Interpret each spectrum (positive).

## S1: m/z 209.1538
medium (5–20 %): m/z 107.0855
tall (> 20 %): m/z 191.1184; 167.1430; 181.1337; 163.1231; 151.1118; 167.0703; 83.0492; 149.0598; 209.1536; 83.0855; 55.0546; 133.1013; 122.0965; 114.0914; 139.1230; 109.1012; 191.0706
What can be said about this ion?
Tentative composition C13H21O2+. Retention time: 3.1 min.

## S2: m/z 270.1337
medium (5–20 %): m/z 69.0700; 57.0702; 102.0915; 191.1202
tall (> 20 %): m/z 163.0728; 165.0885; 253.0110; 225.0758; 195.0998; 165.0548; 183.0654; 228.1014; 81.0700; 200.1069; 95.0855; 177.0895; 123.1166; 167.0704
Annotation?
The ion is C13H20NO5+. This scan alone may not settle the call. Retention time: 3.0 min.

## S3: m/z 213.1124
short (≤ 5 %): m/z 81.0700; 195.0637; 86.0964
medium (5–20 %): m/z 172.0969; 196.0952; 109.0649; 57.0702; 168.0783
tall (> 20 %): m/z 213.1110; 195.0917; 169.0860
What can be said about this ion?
The ion is C11H17O4+. This scan alone may not settle the call. Retention time: 2.9 min.

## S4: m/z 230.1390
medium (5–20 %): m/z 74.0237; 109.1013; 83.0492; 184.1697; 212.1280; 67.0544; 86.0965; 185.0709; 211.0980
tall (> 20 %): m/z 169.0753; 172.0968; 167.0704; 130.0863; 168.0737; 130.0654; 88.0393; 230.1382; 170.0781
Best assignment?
Tentative composition C11H20NO4+. Confidence 0.81. Retention time: 2.9 min.
Assigned peaks: m/z 67.0544 C5H7+; m/z 74.0237 C2H4NO2+; m/z 83.0492 C5H7O+; m/z 86.0965 C5H12N+; m/z 88.0393 C3H6NO2+; m/z 109.1013 C8H13+; m/z 130.0654 C9H8N+; m/z 130.0863 C6H12NO2+; m/z 167.0704 C9H11O3+ loss of C2H9NO; m/z 172.0968 C8H14NO3+ loss of C3H6O; m/z 212.1280 C11H18NO3+ loss of H2O; m/z 230.1382 C11H20NO4+ precursor

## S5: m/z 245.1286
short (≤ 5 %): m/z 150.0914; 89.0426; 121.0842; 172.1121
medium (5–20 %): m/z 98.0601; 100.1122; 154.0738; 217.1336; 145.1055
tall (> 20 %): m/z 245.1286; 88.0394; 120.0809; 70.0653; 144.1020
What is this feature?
Likely cyclo(L-Phe-D-Pro), O=C1NC(Cc2ccccc2)C(=O)N2CCCC12 or a close isomer (C14H16N2O2, [M+H]+). Class: Carboxylic acids and derivatives. Confidence 0.87. Retention time: 3.1 min.
Chance of each structure for C14H16N2O2 [M+H]+: cyclo(L-Phe-D-Pro), O=C1NC(Cc2ccccc2)C(=O)N2CCCC12, p=0.87; O=C1NC(=O)C(Cc2ccccc2)N2CCCC12, p=0.04; something else, p=0.09
Assigned peaks: m/z 70.0653 C4H8N+; m/z 88.0394 C3H6NO2+; m/z 98.0601 C5H8NO+; m/z 120.0809 C8H10N+; m/z 150.0914 C9H12NO+ loss of C5H5NO; m/z 154.0738 C7H10N2O2+•; m/z 217.1336 C13H17N2O+ loss of CO; m/z 245.1286 C14H17N2O2+ precursor

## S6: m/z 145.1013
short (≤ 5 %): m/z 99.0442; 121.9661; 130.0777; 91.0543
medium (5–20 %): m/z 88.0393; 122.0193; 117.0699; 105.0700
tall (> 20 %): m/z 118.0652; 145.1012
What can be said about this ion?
The ion is C11H13+. This scan alone may not settle the call. Much of the strong signal is not assigned to this ion. Retention time: 3.1 min.

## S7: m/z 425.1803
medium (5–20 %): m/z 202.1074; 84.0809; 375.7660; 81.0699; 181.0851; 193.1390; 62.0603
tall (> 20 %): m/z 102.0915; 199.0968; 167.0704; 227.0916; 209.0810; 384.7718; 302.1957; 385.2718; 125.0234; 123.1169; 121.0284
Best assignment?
Small ions: 125.0234 C6H5O3+, 123.1169 C9H15+, 102.0915 C5H12NO+, 84.0809 C5H10N+, 81.0699 C6H9+, 62.0603 C2H8NO+. Retention time: 2.9 min.

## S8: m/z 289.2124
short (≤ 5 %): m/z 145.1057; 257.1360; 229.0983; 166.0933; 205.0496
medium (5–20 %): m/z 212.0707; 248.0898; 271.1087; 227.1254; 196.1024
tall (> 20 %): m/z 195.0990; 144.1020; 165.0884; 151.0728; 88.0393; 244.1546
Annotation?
Losses from the precursor: C2H7N to 244.1546. Small ions: 144.1020 C7H14NO2+, 88.0393 C3H6NO2+. Retention time: 3.1 min.

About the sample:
Sample origin: Alternaria
Mass spectrometer: Q Exactive
Time: 3 weeks
Method: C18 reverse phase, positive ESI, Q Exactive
Extract: ethyl acetate
Material: fungal culture extract
Project: Chemical and Genetic Fungal Diversity
